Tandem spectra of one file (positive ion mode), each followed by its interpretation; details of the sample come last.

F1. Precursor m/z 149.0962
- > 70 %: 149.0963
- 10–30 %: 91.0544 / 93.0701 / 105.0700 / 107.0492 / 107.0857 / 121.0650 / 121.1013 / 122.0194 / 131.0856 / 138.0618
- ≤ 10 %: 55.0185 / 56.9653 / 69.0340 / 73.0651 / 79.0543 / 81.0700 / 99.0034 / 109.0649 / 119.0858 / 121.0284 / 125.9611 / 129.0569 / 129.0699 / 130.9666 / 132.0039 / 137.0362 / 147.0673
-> The ion is C10H13O+. RT 1.9 min.
Peaks:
- 149.0963 = C10H13O+ precursor
- 131.0856 = C10H11+ (loss of H2O)
- 121.0650 = C8H9O+ (loss of C2H4)
- 119.0858 = C9H11+ (loss of CH2O)
- 109.0649 = C7H9O+ (loss of C3H4)
- 107.0857 = C8H11+ (loss of C2H2O)
- 107.0492 = C7H7O+ (loss of C3H6)
- 105.0700 = C8H9+ (loss of C2H4O)
- 93.0701 = C7H9+ (loss of C3H4O)
- 91.0544 = C7H7+ (loss of C3H6O)
- 81.0700 = C6H9+ (loss of C4H4O)
- 79.0543 = C6H7+ (loss of C4H6O)
- 73.0651 = C4H9O+ (loss of C6H4)
- 69.0340 = C4H5O+ (loss of C6H8)
- 55.0185 = C3H3O+ (loss of C7H10)

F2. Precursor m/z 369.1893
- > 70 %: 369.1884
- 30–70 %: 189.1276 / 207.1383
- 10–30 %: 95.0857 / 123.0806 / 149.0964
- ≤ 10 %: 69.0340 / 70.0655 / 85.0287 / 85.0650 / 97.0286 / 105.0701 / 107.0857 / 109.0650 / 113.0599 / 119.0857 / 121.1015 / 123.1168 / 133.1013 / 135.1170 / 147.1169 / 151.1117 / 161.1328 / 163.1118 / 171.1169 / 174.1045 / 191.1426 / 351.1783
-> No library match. No confident formula. Neutral losses: H2O to 351.1783, C6H10O5 to 207.1383, C6H12O6 to 189.1276. By mass alone: 171.1169 C13H15+, 161.1328 C12H17+, 147.1169 C11H15+, 123.1168 C9H15+, 119.0857 C9H11+, 107.0857 C8H11+, 105.0701 C8H9+, 95.0857 C7H11+, 85.0287 C4H5O2+, 70.0655 C4H8N+, 69.0340 C4H5O+. RT 1.9 min.

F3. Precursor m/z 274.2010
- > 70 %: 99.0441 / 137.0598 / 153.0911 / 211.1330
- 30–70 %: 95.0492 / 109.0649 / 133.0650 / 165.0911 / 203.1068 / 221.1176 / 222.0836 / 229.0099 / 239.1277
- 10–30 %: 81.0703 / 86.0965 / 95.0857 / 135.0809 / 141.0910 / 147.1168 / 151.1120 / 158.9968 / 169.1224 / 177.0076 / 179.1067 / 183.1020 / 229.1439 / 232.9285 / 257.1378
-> Tentative composition C14H28NO4+. RT 1.9 min.
Peaks:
- 229.1439 = C12H21O4+ (loss of C2H7N)
- 211.1330 = C12H19O3+ (loss of C2H9NO)
- 179.1067 = C11H15O2+ (loss of C3H13NO2)
- 169.1224 = C10H17O2+
- 147.1168 = C11H15+
- 141.0910 = C8H13O2+
- 137.0598 = C8H9O2+
- 135.0809 = C9H11O+
- 133.0650 = C9H9O+
- 109.0649 = C7H9O+
- 99.0441 = C5H7O2+
- 95.0857 = C7H11+
- 95.0492 = C6H7O+
- 81.0703 = C6H9+

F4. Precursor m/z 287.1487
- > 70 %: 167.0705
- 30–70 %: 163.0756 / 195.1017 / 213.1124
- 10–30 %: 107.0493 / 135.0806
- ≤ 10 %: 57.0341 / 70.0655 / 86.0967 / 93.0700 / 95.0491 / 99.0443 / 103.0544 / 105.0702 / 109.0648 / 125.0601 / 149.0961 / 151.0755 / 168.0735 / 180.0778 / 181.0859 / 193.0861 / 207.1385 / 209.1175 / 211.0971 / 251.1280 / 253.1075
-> C14H23O6+; most likely C14H22O6 as [M+H]+. No structure assigned. RT 2.0 min.
Chance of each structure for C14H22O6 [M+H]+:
- COc1cc(CCCO)cc(OC)c1OC(CO)CO: 0.14
- none of these: 0.86
Peaks:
- 213.1124 = C11H17O4+ (loss of C3H6O2)
- 211.0971 = C11H15O4+ (loss of C3H8O2)
- 195.1017 = C11H15O3+ (loss of C3H8O3)
- 193.0861 = C11H13O3+ (loss of C3H10O3)
- 167.0705 = C9H11O3+
- 135.0806 = C9H11O+
- 107.0493 = C7H7O+
- 95.0491 = C6H7O+

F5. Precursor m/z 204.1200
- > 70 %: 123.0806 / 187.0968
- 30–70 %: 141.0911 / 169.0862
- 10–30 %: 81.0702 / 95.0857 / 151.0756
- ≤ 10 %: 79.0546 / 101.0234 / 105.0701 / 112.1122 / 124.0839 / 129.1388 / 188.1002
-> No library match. No confident formula. RT 2.0 min.

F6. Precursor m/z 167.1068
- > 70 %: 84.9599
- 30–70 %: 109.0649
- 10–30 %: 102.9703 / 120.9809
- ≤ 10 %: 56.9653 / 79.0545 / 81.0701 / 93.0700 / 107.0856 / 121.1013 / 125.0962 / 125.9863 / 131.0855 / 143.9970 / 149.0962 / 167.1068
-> C10H15O2+; most likely C10H14O2 as [M+H]+. No structure assigned. Some main peaks are unassigned, so the spectrum may be mixed. RT 2.0 min.

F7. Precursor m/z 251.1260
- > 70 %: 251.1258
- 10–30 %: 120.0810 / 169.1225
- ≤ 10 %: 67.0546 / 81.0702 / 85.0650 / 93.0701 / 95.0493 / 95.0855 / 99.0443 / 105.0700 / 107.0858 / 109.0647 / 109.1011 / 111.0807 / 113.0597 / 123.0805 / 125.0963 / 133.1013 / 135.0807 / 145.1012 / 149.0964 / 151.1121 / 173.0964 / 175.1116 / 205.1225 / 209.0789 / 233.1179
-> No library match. No confident formula. Neutral losses: C3H6 to 209.0789. By mass alone: 145.1012 C11H13+, 120.0810 C8H10N+, 109.1011 C8H13+, 107.0858 C8H11+, 105.0700 C8H9+, 95.0855 C7H11+, 93.0701 C7H9+, 81.0702 C6H9+, 67.0546 C5H7+. RT 2.0 min.

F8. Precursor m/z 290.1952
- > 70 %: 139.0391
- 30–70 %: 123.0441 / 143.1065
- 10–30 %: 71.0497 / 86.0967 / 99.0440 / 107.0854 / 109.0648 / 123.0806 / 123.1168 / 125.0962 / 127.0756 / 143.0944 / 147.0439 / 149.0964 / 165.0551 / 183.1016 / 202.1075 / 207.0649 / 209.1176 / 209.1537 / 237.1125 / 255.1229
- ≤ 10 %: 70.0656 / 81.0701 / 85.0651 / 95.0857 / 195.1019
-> Tentative composition C14H28NO5+. This scan alone may not settle the call. RT 2.0 min.
Peaks:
- 209.1537 = C13H21O2+ (loss of CH7NO3)
- 209.1176 = C12H17O3+ (loss of C2H11NO2)
- 202.1075 = C9H16NO4+ (loss of C5H12O)
- 195.1019 = C11H15O3+ (loss of C3H13NO2)
- 149.0964 = C10H13O+
- 147.0439 = C9H7O2+
- 143.1065 = C8H15O2+
- 139.0391 = C7H7O3+
- 127.0756 = C7H11O2+
- 123.1168 = C9H15+
- 123.0441 = C7H7O2+
- 109.0648 = C7H9O+
- 107.0854 = C8H11+
- 99.0440 = C5H7O2+
- 95.0857 = C7H11+
- 86.0967 = C5H12N+
- 85.0651 = C5H9O+
- 81.0701 = C6H9+
- 71.0497 = C4H7O+
- 70.0656 = C4H8N+

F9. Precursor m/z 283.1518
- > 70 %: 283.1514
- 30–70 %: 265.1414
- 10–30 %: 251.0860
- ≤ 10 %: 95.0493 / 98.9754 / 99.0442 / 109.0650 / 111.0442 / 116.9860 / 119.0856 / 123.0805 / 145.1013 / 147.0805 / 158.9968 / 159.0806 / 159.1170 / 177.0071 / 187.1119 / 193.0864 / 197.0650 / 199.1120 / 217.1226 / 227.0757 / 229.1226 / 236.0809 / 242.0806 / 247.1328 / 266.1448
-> Tentative composition C13H24NaO5+. This scan alone may not settle the call. RT 2.1 min.
Peaks:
- 283.1514 = C13H24NaO5+ precursor
- 265.1414 = C13H22NaO4+ (loss of H2O)
- 159.1170 = C12H15+
- 159.0806 = C11H11O+
- 147.0805 = C10H11O+
- 145.1013 = C11H13+
- 119.0856 = C9H11+
- 111.0442 = C6H7O2+
- 109.0650 = C7H9O+
- 99.0442 = C5H7O2+
- 95.0493 = C6H7O+

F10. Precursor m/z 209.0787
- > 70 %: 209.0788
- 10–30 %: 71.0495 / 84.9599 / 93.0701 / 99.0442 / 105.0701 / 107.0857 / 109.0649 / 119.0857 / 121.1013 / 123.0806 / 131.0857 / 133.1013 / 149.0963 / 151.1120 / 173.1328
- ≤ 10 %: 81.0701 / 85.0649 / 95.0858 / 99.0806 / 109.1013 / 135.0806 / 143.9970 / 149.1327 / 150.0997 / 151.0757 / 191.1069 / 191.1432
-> Tentative composition C9H14NaO4+. RT 2.1 min.
Peaks:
- 209.0788 = C9H14NaO4+ precursor
- 151.0757 = C9H11O2+ (loss of H3NaO2)
- 135.0806 = C9H11O+ (loss of H3NaO3)
- 109.0649 = C7H9O+
- 107.0857 = C8H11+
- 105.0701 = C8H9+
- 99.0806 = C6H11O+
- 99.0442 = C5H7O2+
- 95.0858 = C7H11+
- 93.0701 = C7H9+
- 85.0649 = C5H9O+
- 81.0701 = C6H9+
- 71.0495 = C4H7O+

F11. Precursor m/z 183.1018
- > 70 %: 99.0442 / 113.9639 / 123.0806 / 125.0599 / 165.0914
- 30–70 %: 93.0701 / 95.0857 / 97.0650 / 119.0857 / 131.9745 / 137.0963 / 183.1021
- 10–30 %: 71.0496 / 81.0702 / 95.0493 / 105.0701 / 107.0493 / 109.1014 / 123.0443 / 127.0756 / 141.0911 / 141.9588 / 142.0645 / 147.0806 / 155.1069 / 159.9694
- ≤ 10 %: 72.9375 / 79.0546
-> C10H15O3+; most likely C10H14O3 as [M+H]+. No structure assigned. RT 2.1 min.
Peaks:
- 183.1021 = C10H15O3+ precursor
- 165.0914 = C10H13O2+ (loss of H2O)
- 155.1069 = C9H15O2+ (loss of CO)
- 147.0806 = C10H11O+ (loss of 2 H2O)
- 141.0911 = C8H13O2+ (loss of C2H2O)
- 137.0963 = C9H13O+ (loss of CH2O2)
- 127.0756 = C7H11O2+ (loss of C3H4O)
- 125.0599 = C7H9O2+ (loss of C3H6O)
- 123.0443 = C7H7O2+ (loss of C3H8O)
- 119.0857 = C9H11+ (loss of CH2O2 + H2O)
- 109.1014 = C8H13+ (loss of C2H2O3)
- 107.0493 = C7H7O+ (loss of C3H8O2)
- 105.0701 = C8H9+ (loss of C2H6O3)
- 99.0442 = C5H7O2+ (loss of C5H8O)
- 97.0650 = C6H9O+ (loss of C4H6O2)
- 95.0857 = C7H11+ (loss of C3H4O3)
- 95.0493 = C6H7O+ (loss of C4H8O2)
- 93.0701 = C7H9+ (loss of C3H6O3)
- 81.0702 = C6H9+
- 79.0546 = C6H7+
- 71.0496 = C4H7O+

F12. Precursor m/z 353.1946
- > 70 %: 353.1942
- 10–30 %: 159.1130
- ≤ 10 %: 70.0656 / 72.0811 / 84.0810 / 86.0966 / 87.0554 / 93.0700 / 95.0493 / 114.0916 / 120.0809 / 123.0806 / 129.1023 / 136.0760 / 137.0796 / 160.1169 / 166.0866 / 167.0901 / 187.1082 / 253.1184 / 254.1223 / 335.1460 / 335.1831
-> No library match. Candidate ion formulas, none certain: C15H25N6O4+ (91% of fragment height). Neutral losses: H2O to 335.1831. By mass alone: 120.0809 C8H10N+, 87.0554 C3H7N2O+, 86.0966 C5H12N+, 84.0810 C5H10N+, 72.0811 C4H10N+, 70.0656 C4H8N+. RT 2.1 min.

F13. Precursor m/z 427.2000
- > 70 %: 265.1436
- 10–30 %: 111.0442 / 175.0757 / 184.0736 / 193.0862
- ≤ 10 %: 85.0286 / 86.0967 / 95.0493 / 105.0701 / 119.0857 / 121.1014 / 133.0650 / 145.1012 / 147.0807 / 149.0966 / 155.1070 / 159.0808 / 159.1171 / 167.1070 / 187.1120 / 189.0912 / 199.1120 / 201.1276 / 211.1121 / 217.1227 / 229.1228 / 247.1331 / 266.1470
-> Probably not a sample metabolite as such: calcium adduct ion, CaC18H33N3O6+. RT 2.1 min.

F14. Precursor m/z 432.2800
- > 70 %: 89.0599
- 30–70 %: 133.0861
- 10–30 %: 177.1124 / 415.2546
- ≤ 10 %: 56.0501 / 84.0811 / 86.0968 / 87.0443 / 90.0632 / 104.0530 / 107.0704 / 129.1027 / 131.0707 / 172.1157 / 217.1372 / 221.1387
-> [M+NH4]+ of C18H38O10, probably Nonaethylene glycol, OCCOCCOCCOCCOCCOCCOCCOCCOCCO. Class: Organooxygen compounds. RT 2.1 min.
Chance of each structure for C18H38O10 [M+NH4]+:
- Nonaethylene glycol, OCCOCCOCCOCCOCCOCCOCCOCCOCCO: 0.86
- none of these: 0.14
Peaks:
- 415.2546 = C18H39O10+ (loss of NH3)
- 177.1124 = C8H17O4+ (*CCOCCOCCOCCO)
- 89.0599 = C4H9O2+ (*CCOCCO)
- 87.0443 = C4H7O2+

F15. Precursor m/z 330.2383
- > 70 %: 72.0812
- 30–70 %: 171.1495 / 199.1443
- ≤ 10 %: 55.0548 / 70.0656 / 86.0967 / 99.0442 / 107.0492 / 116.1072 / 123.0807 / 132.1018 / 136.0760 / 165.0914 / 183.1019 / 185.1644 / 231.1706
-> C16H32N3O4+; most likely C16H31N3O4 as [M+H]+. No structure assigned. RT 2.1 min.
Chance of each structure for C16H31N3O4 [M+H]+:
- Val-Val-Leu, CC(C)CC(NC(=O)C(NC(=O)C(N)C(C)C)C(C)C)C(=O)O: 0.29
- Val-Val-Ile, CCC(C)C(NC(=O)C(NC(=O)C(N)C(C)C)C(C)C)C(=O)O: 0.18
- none of these: 0.53
Peaks:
- 231.1706 = C11H23N2O3+ (loss of C5H9NO)
- 199.1443 = C10H19N2O2+
- 183.1019 = C10H15O3+
- 171.1495 = C9H19N2O+
- 86.0967 = C5H12N+
- 72.0812 = C4H10N+
- 70.0656 = C4H8N+

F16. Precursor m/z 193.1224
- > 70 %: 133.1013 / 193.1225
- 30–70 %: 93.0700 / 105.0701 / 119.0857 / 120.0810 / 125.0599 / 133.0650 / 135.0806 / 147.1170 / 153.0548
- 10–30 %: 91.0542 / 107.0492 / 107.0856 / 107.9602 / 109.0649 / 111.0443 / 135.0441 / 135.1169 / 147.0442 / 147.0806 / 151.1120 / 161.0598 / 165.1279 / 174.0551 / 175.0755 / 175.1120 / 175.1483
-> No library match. No confident formula. Neutral losses: H2O to 175.1120, CH2O2 to 147.1170, C2H6O to 147.0806, C5H8 to 125.0599. By mass alone: 147.1170 C11H15+, 120.0810 C8H10N+, 119.0857 C9H11+, 107.0856 C8H11+, 105.0701 C8H9+, 93.0700 C7H9+, 91.0542 C7H7+. RT 2.1 min.

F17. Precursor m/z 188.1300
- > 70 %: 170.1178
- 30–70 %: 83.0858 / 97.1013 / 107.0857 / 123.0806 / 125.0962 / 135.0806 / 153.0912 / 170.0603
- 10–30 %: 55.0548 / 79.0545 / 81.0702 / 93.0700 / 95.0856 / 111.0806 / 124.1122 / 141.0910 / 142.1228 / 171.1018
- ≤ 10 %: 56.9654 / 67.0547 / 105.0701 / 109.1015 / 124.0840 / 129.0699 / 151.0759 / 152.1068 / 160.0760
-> C9H18NO3+; most likely C9H17NO3 as [M+H]+. No structure assigned. RT 2.1 min.
Peaks:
- 171.1018 = C9H15O3+ (loss of NH3)
- 170.1178 = C9H16NO2+ (loss of H2O)
- 153.0912 = C9H13O2+ (loss of H2O + NH3)
- 152.1068 = C9H14NO+ (loss of 2 H2O)
- 142.1228 = C8H16NO+ (loss of CH2O2)
- 141.0910 = C8H13O2+ (loss of CH5NO)
- 135.0806 = C9H11O+ (loss of 2 H2O + NH3)
- 124.1122 = C8H14N+ (loss of CH2O2 + H2O)
- 111.0806 = C7H11O+ (loss of C2H7NO2)
- 109.1015 = C8H13+ (loss of CH5NO3)
- 107.0857 = C8H11+ (loss of CH7NO3)
- 105.0701 = C8H9+ (loss of CH9NO3)
- 97.1013 = C7H13+ (loss of C2H5NO3)
- 95.0856 = C7H11+ (loss of C2H7NO3)
- 93.0700 = C7H9+ (loss of C2H9NO3)
- 83.0858 = C6H11+
- 81.0702 = C6H9+
- 79.0545 = C6H7+
- 67.0547 = C5H7+
- 55.0548 = C4H7+

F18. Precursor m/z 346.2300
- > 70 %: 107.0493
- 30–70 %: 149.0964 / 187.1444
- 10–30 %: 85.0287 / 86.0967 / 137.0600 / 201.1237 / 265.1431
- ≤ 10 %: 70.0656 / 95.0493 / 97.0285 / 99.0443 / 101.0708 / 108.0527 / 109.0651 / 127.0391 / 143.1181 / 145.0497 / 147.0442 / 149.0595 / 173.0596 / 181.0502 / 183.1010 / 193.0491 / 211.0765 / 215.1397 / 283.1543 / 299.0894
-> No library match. No confident formula. By mass alone: 86.0967 C5H12N+, 85.0287 C4H5O2+, 70.0656 C4H8N+. RT 2.1 min.

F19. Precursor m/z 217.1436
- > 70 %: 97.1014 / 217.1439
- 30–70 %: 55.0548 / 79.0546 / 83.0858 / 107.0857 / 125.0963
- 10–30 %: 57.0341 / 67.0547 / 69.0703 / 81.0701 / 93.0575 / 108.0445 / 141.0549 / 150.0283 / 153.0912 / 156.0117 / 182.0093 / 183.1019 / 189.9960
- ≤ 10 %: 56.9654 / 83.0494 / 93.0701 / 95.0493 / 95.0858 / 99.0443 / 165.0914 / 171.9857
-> Tentatively the lipid MG 8:1 (C11H20O4, [M+H]+). RT 2.1 min.
Peaks:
- 217.1439 = C11H21O4+ precursor
- 183.1019 = C10H15O3+ (loss of CH6O)
- 165.0914 = C10H13O2+ (loss of CH8O2)
- 153.0912 = C9H13O2+ (loss of C2H8O2)
- 107.0857 = C8H11+
- 99.0443 = C5H7O2+
- 97.1014 = C7H13+
- 95.0858 = C7H11+
- 95.0493 = C6H7O+
- 93.0701 = C7H9+
- 83.0858 = C6H11+
- 83.0494 = C5H7O+
- 81.0701 = C6H9+
- 79.0546 = C6H7+
- 69.0703 = C5H9+
- 67.0547 = C5H7+
- 57.0341 = C3H5O+
- 55.0548 = C4H7+

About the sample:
Source: Homo sapiens
Acquired on: Q Exactive
Run details: material: vagina; clinical group: healthy; method: C18 positive ESI, Q Exactive; extract: ethanol-water (9:1)
Title: Amerindians UrbanizationGradient
Repository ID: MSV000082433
